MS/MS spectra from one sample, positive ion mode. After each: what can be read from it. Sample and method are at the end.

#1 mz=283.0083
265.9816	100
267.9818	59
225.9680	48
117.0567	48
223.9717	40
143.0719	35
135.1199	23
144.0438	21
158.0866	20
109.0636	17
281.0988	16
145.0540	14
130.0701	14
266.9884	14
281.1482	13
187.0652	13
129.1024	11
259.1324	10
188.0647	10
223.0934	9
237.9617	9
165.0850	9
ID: The ion is C11H12BrN2O2+. RT = 3.1 min

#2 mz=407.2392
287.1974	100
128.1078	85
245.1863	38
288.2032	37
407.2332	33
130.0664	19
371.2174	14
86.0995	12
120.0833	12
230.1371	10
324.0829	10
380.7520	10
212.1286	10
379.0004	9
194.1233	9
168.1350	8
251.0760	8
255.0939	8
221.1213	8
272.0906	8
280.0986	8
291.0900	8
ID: Precursor loses 2 H2O to 371.2174, C6H10O5 to 245.1863. RT = 3.6 min

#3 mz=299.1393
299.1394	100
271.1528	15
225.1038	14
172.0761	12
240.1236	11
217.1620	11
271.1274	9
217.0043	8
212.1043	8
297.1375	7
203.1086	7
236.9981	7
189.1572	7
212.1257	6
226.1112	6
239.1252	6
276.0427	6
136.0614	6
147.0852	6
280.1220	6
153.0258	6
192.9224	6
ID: Best ion formula, uncertain: C17H19N2O3+. RT = 3.5 min

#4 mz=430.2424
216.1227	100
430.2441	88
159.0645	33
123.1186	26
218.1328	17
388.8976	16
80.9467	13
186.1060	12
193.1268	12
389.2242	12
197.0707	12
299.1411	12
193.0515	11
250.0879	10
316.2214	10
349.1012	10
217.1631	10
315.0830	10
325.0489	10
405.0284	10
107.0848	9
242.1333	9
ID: Best ion formula, uncertain: C21H36NO8+. A better scan would help confirm this. RT = 3.4 min

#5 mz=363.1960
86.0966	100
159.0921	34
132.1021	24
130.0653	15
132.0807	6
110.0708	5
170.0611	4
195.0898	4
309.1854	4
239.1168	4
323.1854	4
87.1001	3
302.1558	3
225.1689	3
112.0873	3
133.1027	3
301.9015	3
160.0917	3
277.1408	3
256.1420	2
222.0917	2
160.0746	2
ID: Low-mass fragments fit 159.0921 C10H11N2+, 132.1021 C6H14NO2+, 132.0807 C9H10N+, 130.0653 C9H8N+, 110.0708 C5H8N3+, 86.0966 C5H12N+. Possible markers: 159.0921 (tryptophan immonium), 86.0966 (leucine or isoleucine immonium). RT = 3.3 min

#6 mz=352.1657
120.0806	100	C8H10N+
352.1654	45	C20H22N3O3+ (precursor)
188.0721	42
205.0988	28
146.0596	12	C9H8NO+
130.0655	7	C9H8N+
189.0746	7
144.0824	6
170.0609	6	C11H8NO+
159.0914	5	C10H11N2+
206.1041	5
118.0667	5
247.0597	4
230.0900	4
308.0094	4
317.0631	4
265.9864	3
251.1173	3
147.1045	3
176.1054	3
145.0836	3
350.2804	3
ID: Tentatively H-phe-trp-oh, NC(Cc1ccccc1)C(=O)NC(Cc1c[nH]c2ccccc12)C(=O)O or a related isomer (C20H21N3O3, [M+H]+). A better scan would help confirm this. Confidence 0.69. RT = 3.3 min.
Candidates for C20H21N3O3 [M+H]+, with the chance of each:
- 0.39 H-phe-trp-oh, NC(Cc1ccccc1)C(=O)NC(Cc1c[nH]c2ccccc12)C(=O)O
- 0.61 none of these

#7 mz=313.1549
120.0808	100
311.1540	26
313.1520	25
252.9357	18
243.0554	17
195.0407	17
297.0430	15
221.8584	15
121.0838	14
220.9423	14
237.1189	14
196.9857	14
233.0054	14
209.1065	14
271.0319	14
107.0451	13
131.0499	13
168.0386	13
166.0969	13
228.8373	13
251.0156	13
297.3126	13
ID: Tentatively Phe-Phe, NC(Cc1ccccc1)C(=O)NC(Cc1ccccc1)C(=O)O or a related isomer (C18H20N2O3, [M+H]+). Much of the strong signal is not assigned to this ion. RT = 3.3 min

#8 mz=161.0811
129.0555	100	C6H9O3+ loss of CH4O
101.0606	71	C5H9O2+ loss of C2H4O2
161.0817	15	C7H13O4+ (precursor)
149.0651	13
130.9994	12
145.9797	12
139.0409	12
107.0841	10
130.0541	10
102.0627	9
127.0338	9
102.9671	8
136.9524	8
114.0897	8
127.0769	8
142.0927	8
97.9906	7
84.9595	6
118.0706	4
ID: C7H13O4+; most likely C7H12O4 as [M+H]+. No structure assigned. A better scan would help confirm this. Confidence 0.81. RT = 3.3 min.
Candidates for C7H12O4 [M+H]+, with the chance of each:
- 0.10 Dimethyl glutarate, COC(=O)CCCC(=O)OC
- 0.90 none of these

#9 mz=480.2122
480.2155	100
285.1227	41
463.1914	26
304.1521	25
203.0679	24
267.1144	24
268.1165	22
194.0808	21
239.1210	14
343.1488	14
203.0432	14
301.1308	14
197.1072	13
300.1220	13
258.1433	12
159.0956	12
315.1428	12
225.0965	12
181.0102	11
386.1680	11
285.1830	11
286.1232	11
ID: No annotation. RT = 3.3 min

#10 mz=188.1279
170.1175	100	C9H16NO2+ loss of H2O
171.1184	25
111.0801	18	C7H11O+ loss of C2H7NO2
83.0884	17
84.9590	17
125.0996	16
102.9541	11
152.1082	10
170.0840	9
105.0642	8
95.0171	8
165.0071	7
135.0794	7
127.0371	7
124.0910	7
110.9735	6
97.1003	6	C7H13+ loss of C2H5NO3
105.0294	6
142.1248	6
141.9649	5
128.0695	5
136.9507	5
ID: C9H18NO3+; most likely C9H17NO3 as [M+H]+. No structure assigned. Confidence 0.76. RT = 3.0 min

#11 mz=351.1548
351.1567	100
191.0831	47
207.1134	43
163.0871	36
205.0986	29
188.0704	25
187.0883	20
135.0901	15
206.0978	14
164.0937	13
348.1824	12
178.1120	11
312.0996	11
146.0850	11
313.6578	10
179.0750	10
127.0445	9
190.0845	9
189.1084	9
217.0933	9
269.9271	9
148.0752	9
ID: Best ion formula, uncertain: C17H23N2O6+. A better scan would help confirm this. RT = 3.6 min

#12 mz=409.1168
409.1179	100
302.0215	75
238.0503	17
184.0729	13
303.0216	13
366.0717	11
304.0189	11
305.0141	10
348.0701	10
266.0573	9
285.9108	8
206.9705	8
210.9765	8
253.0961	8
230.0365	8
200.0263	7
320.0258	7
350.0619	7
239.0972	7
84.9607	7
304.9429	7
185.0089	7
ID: Best ion formula, uncertain: C19H22ClN2O6+. RT = 3.1 min

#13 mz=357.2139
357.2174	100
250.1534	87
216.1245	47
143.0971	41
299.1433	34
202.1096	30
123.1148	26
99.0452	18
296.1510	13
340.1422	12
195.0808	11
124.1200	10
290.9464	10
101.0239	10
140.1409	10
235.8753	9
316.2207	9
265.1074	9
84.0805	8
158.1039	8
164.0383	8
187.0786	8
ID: Low-mass fragments fit 101.0239 C4H5O3+, 84.0805 C5H10N+. RT = 3.5 min

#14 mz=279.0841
279.0848	100	C12H16NaO6+ (precursor)
261.0737	24	C12H14NaO5+ loss of H2O
239.0924	4	C12H15O5+ loss of HNaO
262.0818	3	C12H15NaO5+•
221.0791	2	C10H14NaO4+ loss of C2H2O2
201.0685	2
243.0536	2
273.0668	2
165.0865	2
217.0807	2
143.0941	2
202.1067	2
115.0783	1
146.0253	1
123.0795	1
174.9815	1
255.0644	1
250.1556	1
261.0274	1
152.1102	1
260.0951	1
150.0514	1
ID: Best ion formula, uncertain: C12H16NaO6+. Confidence 0.82. RT = 3.4 min

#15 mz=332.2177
173.1291	100	C8H17N2O2+
201.1234	80	C9H17N2O3+
86.0958	39	C5H12N+
174.1352	20
132.0993	14
202.1333	10	C12H16N3+
245.1949	7
216.0876	6	C9H14NO5+
317.1059	5
97.1001	5
101.0698	5
255.0156	5
205.1079	5	C9H17O5+
314.2162	5
224.9331	5
187.0846	4
134.0923	4	C4H12N3O2+
150.0616	4
192.0574	4
167.9377	4
160.0811	4
201.0559	4
ID: C15H30N3O5+; most likely C15H29N3O5 as [M+H]+. No structure assigned. Confidence 0.74. RT = 3.1 min.
Candidates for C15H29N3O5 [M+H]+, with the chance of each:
- 0.15 Ser-Leu-Leu, CC(C)CC(NC(=O)C(CC(C)C)NC(=O)C(N)CO)C(=O)O
- 0.12 Ser-Ile-Ile, CCC(C)C(NC(=O)C(NC(=O)C(N)CO)C(C)CC)C(=O)O
- 0.08 Ser-Leu-Ile, CCC(C)C(NC(=O)C(CC(C)C)NC(=O)C(N)CO)C(=O)O
- 0.07 Ser-Ile-Leu, CCC(C)C(NC(=O)C(N)CO)C(=O)NC(CC(C)C)C(=O)O
- 0.06 Thr-Val-Leu, CC(C)CC(NC(=O)C(NC(=O)C(N)C(C)O)C(C)C)C(=O)O
- 0.52 none of these

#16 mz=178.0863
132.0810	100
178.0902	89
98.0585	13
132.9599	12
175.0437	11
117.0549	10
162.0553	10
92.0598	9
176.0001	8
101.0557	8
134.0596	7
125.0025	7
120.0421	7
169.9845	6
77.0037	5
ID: Ranked ion formulas (unconfirmed): C10H12NO2+, score 0.89. If right, neutral C10H11NO2, [M+H]+. If C10H12NO2+: fragment formulas: 162.0553 C9H8NO2+, 134.0596 C8H8NO+, 132.0810 C9H10N+. Precursor loses CH2O2 to 132.0810. RT = 3.1 min

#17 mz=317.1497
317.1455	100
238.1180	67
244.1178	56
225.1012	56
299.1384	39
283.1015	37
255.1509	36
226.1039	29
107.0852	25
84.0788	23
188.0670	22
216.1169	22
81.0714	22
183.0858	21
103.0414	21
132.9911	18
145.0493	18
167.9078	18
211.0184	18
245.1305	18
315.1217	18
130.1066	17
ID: Precursor loses H2O to 299.1384. Low-mass fragments fit 107.0852 C8H11+. RT = 3.6 min

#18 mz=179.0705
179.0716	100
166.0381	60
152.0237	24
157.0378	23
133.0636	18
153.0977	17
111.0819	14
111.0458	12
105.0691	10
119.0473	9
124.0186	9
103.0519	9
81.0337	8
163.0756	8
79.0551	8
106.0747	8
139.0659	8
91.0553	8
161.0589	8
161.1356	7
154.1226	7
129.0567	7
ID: The ion is C10H11O3+. May be an in-source fragment. RT = 3.4 min

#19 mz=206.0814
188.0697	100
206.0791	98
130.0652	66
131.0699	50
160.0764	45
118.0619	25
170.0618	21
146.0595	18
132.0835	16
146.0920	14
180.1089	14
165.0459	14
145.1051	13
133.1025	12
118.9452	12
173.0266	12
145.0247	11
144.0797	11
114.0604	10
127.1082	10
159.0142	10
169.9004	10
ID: Precursor loses H2O to 188.0697, CH2O2 to 160.0764, C2H4O2 to 146.0595. Low-mass fragments fit 146.0920 C5H12N3O2+, 130.0652 C9H8N+. Possible markers: 130.0652 (indole methylene). RT = 3.2 min

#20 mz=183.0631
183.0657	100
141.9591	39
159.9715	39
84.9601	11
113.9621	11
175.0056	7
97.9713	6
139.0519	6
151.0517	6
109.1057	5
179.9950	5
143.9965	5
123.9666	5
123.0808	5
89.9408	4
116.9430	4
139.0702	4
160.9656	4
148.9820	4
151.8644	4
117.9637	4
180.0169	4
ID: Likely inorganic or metal-containing ion. A better scan would help confirm this. Confidence 0.78. RT = 3.2 min

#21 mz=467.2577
86.0965	100	C5H12N+
132.1011	38	C6H14NO2+
129.1033	18	C6H13N2O+
159.0913	9	C10H11N2+
130.0653	6	C9H8N+
175.0714	6
110.0719	5
405.7283	5
131.0829	4
87.0991	4
160.0935	4
84.0795	3
406.2347	3
216.1348	3
115.0555	3
239.1149	3
165.0786	3
117.0591	3
198.1668	3
318.1535	3
416.8972	3
215.0077	3
ID: Best ion formula, uncertain: C25H32FN6O2+. A better scan would help confirm this. Confidence 0.76. RT = 3.3 min

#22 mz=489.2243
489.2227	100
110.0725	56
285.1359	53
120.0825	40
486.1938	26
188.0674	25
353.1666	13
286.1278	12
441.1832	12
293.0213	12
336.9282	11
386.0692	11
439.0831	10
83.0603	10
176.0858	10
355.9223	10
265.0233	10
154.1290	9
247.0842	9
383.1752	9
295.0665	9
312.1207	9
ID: Best ion formula, uncertain: C26H29N6O4+. RT = 3.0 min

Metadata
Species: Homo sapiens
Acquired on: maXis 4G
Preparation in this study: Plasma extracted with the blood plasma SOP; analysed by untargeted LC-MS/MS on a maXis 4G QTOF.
Material: blood plasma
Clinical group: healthy
Project: Nobel twin study blood plasma
